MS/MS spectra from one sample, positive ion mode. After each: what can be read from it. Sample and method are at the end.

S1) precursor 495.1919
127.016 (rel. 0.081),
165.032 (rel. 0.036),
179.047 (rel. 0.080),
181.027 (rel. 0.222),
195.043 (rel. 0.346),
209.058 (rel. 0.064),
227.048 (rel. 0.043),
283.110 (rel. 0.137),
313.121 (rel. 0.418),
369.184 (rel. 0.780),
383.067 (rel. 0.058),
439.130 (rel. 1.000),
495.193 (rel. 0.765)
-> Neutral losses: C4H8 to 439.130. Formula candidates: C21H37O9P2+ (score 0.83, explains 100%). If right, neutral C21H36O9P2, [M+H]+. Assuming C21H37O9P2+: assigned ions: 439.130 C17H29O9P2+, 383.067 C13H21O9P2+, 369.184 C19H30O5P+, 313.121 C15H22O5P+, 283.110 C14H20O4P+, 227.048 C10H12O4P+, 209.058 C7H14O5P+, 195.043 C6H12O5P+, 181.027 C5H10O5P+, 179.047 C6H12O4P+, 127.016 C2H8O4P+. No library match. Observed at 4.5 min.

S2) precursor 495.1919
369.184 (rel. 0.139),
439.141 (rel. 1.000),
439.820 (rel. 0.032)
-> Formula candidates: C22H31N4O7S+ (score 0.09, explains 91%). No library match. Observed at 4.5 min.

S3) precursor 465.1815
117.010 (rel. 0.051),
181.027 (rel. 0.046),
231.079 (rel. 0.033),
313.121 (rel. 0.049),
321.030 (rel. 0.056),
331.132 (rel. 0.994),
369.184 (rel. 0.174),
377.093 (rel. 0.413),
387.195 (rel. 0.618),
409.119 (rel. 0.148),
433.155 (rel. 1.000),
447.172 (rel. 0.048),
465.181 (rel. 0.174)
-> Neutral losses: CH4O to 433.155, C4H8 to 409.119. Formula candidates: C20H35O8P2+ (score 0.62, explains 100%). If right, neutral C20H34O8P2, [M+H]+. Assuming C20H35O8P2+: main product ions: 447.172 C20H33O7P2+, 433.155 C19H31O7P2+, 409.119 C16H27O8P2+, 377.093 C15H23O7P2+, 369.184 C19H30O5P+, 321.030 C11H15O7P2+, 313.121 C15H22O5P+, 181.027 C5H10O5P+. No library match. Observed at 4.5 min.

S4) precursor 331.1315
101.060 (rel. 0.056) <C5H9O2+>,
175.016 (rel. 0.598) <C6H8O4P+>,
227.048 (rel. 0.055) <C10H12O4P+>,
231.079 (rel. 0.201) <C10H16O4P+>,
275.069 (rel. 0.173) <C11H16O6P+ loss of C4H8>,
331.132 (rel. 1.000) <C15H24O6P+ precursor>
-> Tentative composition C15H24O6P+. Estimated probability 0.50. Observed at 4.5 min.
Ranked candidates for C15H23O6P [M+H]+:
- CCCCOP(=O)(OCC1(CO)COC1)Oc1ccccc1 (in silico): 15%
- something else: 85%

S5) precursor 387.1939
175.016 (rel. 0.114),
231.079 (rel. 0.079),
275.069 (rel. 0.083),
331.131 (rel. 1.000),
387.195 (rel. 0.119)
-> Neutral losses: C4H8 to 331.131. Formula candidates: C19H32O6P+ (score 0.52, explains 100%). Assuming C19H32O6P+: main product ions: 331.131 C15H24O6P+, 275.069 C11H16O6P+, 231.079 C10H16O4P+, 175.016 C6H8O4P+. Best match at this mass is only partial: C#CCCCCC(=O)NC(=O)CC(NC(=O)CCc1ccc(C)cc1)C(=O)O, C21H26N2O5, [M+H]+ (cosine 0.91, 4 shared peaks). Observed at 4.7 min.

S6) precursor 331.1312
101.060 (rel. 0.052) <C5H9O2+>,
175.016 (rel. 0.615) <C6H8O4P+>,
227.048 (rel. 0.055) <C10H12O4P+>,
231.079 (rel. 0.186) <C10H16O4P+>,
275.069 (rel. 0.175) <C11H16O6P+ loss of C4H8>,
331.132 (rel. 1.000) <C15H24O6P+ precursor>
-> Tentative composition C15H24O6P+. Estimated probability 0.50. Observed at 4.7 min.
Ranked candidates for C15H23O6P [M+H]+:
- CCCCOP(=O)(OCC1(CO)COC1)Oc1ccccc1 (in silico): 15%
- something else: 85%

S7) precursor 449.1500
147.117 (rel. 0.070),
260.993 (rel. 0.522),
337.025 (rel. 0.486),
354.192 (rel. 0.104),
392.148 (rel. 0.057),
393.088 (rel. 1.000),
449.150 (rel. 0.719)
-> Neutral losses: C4H8 to 393.088. Fragments with one fitting formula: 147.117 C11H15+. No confident formula. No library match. Observed at 4.7 min.

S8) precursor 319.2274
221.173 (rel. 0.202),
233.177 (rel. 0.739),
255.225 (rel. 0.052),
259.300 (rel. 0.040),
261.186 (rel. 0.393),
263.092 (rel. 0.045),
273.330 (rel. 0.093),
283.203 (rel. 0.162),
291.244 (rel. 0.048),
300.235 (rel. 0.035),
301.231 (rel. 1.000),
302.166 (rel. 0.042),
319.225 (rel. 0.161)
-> Tentative composition C20H31O3+. Much of the strong signal is not assigned to this ion. Observed at 4.7 min.

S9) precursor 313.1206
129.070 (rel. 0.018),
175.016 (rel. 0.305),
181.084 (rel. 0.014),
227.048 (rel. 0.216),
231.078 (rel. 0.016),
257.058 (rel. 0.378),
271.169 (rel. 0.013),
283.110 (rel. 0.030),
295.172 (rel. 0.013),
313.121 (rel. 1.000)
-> Neutral losses: C4H8 to 257.058. Formula candidates: C15H22O5P+ (score 0.70, explains 82%); C20H18NaO2+ (score 0.12, explains 79%). If right, neutral C15H21O5P, [M+H]+. Assuming C15H22O5P+: main product ions: 283.110 C14H20O4P+, 257.058 C11H14O5P+, 231.078 C10H16O4P+, 227.048 C10H12O4P+, 175.016 C6H8O4P+, 129.070 C10H9+. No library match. Observed at 4.8 min.

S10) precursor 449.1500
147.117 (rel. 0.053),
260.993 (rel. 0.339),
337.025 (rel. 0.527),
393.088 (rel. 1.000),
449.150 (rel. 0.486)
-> Neutral losses: C4H8 to 393.088. Fragments with one fitting formula: 147.117 C11H15+. Formula candidates: C19H31O8P2+ (score 0.45, explains 92%); C24H27NaO5P+ (score 0.16, explains 92%). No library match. Observed at 4.9 min.

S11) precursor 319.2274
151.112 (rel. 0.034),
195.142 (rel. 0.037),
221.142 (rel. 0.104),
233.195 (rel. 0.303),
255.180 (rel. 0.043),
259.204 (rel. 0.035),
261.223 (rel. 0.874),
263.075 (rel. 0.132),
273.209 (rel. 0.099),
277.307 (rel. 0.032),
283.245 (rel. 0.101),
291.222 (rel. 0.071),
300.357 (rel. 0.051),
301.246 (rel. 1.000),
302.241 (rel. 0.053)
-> Tentative composition C20H31O3+. A better scan would help confirm this. Much of the strong signal is not assigned to this ion. Observed at 4.9 min.

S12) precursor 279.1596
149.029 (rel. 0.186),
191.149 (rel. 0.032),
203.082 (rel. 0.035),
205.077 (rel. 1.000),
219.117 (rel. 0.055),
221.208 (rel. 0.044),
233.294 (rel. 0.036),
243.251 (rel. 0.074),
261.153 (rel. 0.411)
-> The ion is C16H23O4+. A better scan would help confirm this. Much of the strong signal is not assigned to this ion. Observed at 5.0 min.

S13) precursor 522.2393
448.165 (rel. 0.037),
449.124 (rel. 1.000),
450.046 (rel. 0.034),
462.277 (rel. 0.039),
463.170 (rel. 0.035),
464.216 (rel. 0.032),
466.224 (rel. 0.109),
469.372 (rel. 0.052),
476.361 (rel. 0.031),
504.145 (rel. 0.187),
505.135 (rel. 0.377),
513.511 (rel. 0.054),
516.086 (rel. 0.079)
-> Tentative composition C32H32N3O4+. A better scan would help confirm this. Much of the strong signal is not assigned to this ion. Observed at 5.0 min.

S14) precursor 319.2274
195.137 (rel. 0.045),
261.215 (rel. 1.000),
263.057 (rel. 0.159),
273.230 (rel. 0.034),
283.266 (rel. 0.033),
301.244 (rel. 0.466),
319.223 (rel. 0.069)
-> The ion is C20H31O3+. A better scan would help confirm this. Much of the strong signal is not assigned to this ion. Observed at 5.1 min.

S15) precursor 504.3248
319.110 (rel. 0.056) <C17H20O4P+>,
375.173 (rel. 1.000) <C21H28O4P+>,
431.236 (rel. 0.735) <C25H36O4P+ loss of C4H11N>,
487.299 (rel. 0.220) <C29H44O4P+ loss of NH3>
-> Tentative composition C29H47NO4P+. Estimated probability 0.59. Observed at 5.2 min.
Ranked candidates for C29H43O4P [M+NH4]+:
- CC(C)(C)c1cc2c(c(C(C)(C)C)c1)OP(=O)(O)Oc1c(cc(C(C)(C)C)cc1C(C)(C)C)C2: 47%
- something else: 53%

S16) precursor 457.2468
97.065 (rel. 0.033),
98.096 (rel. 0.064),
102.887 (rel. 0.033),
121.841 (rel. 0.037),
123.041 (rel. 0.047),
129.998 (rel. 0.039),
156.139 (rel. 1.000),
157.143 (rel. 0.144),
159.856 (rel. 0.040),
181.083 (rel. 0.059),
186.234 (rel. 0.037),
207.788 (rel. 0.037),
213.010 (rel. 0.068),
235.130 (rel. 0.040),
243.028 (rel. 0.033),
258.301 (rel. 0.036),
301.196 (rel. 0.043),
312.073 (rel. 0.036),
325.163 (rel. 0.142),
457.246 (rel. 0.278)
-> Fragments with one fitting formula: 156.139 C9H18NO+, 98.096 C6H12N+. No confident formula. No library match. Observed at 5.2 min.

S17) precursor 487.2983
319.110 (rel. 0.189) <C17H20O4P+>,
375.174 (rel. 1.000) <C21H28O4P+>,
431.236 (rel. 0.159) <C25H36O4P+ loss of C4H8>
-> [M+H]+ of C29H43O4P; best candidate, uncertain: CC(C)(C)c1cc2c(c(C(C)(C)C)c1)OP(=O)(O)Oc1c(cc(C(C)(C)C)cc1C(C)(C)C)C2. Estimated probability 0.54. Observed at 5.3 min.
Ranked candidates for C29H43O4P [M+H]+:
- CC(C)(C)c1cc2c(c(C(C)(C)C)c1)OP(=O)(O)Oc1c(cc(C(C)(C)C)cc1C(C)(C)C)C2: 54%
- CC(C)(C)c1ccc2c(C(C)(C)C)c1Cc1c(C(C)(C)C)ccc(c1C(C)(C)C)OP(=O)(O)O2: 4%
- COP1(=O)Oc2c(cc(C(C)(C)C)cc2C(C)(C)C)-c2cc(C(C)(C)C)cc(C(C)(C)C)c2O1: 4%
- CC(C)(C)c1cc2c(c(C(C)(C)C)c1)Cc1c(cc(C(C)(C)C)cc1C(C)(C)C)OP(=O)(O)O2: 4%
- something else: 34%

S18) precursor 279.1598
95.086 (rel. 0.064) <C7H11+>,
107.086 (rel. 0.079) <C8H11+>,
109.065 (rel. 0.051) <C7H9O+>,
109.101 (rel. 0.094) <C8H13+>,
111.045 (rel. 0.067) <C6H7O2+>,
121.101 (rel. 0.085) <C9H13+>,
123.081 (rel. 0.088) <C8H11O+>,
123.117 (rel. 0.084) <C9H15+>,
135.080 (rel. 0.054) <C9H11O+>,
135.118 (rel. 0.075) <C10H15+>,
137.097 (rel. 0.146) <C9H13O+>,
149.024 (rel. 1.000) <C8H5O3+>,
149.097 (rel. 0.052) <C10H13O+>,
149.133 (rel. 0.047) <C11H17+>,
151.112 (rel. 0.074) <C10H15O+>,
163.113 (rel. 0.061) <C11H15O+>,
177.127 (rel. 0.068) <C12H17O+>,
191.106 (rel. 0.066),
219.138 (rel. 0.059) <C14H19O2+ loss of C2H4O2>,
219.175 (rel. 0.063),
221.118 (rel. 0.064) <C13H17O3+ loss of C3H6O>,
223.134 (rel. 0.115) <C13H19O3+ loss of C3H4O>,
233.155 (rel. 0.055) <C15H21O2+ loss of CH2O2>,
243.139 (rel. 0.066) <C16H19O2+ loss of 2 H2O>,
261.148 (rel. 0.131),
261.185 (rel. 0.111),
261.221 (rel. 0.126),
279.156 (rel. 0.524)
-> Ion C16H23O4+, likely [M+H]+ of C16H22O4; structure open. Estimated probability 1.00. Observed at 5.3 min.
Ranked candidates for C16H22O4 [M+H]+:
- Dibutyl phthalate, CCCCOC(=O)c1ccccc1C(=O)OCCCC: 27%
- Diisobutyl phthalate, CC(C)COC(=O)c1ccccc1C(=O)OCC(C)C: 7%
- Octyl hydrogen phthalate, CCCCCCCCOC(=O)c1ccccc1C(=O)O: 7%
- MEHP, CCCCC(CC)COC(=O)c1ccccc1C(=O)O: 6%
- something else: 53%

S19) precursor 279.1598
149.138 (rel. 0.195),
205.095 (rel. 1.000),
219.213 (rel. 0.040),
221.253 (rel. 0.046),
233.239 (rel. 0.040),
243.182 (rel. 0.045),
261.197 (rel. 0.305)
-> The ion is C16H23O4+. A better scan would help confirm this. Much of the strong signal is not assigned to this ion. Observed at 5.3 min.

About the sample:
MS platform: LTQ Velos ETD
Run type: pooled QC
Method: LC-MS/MS lipidomics, positive mode
Dataset: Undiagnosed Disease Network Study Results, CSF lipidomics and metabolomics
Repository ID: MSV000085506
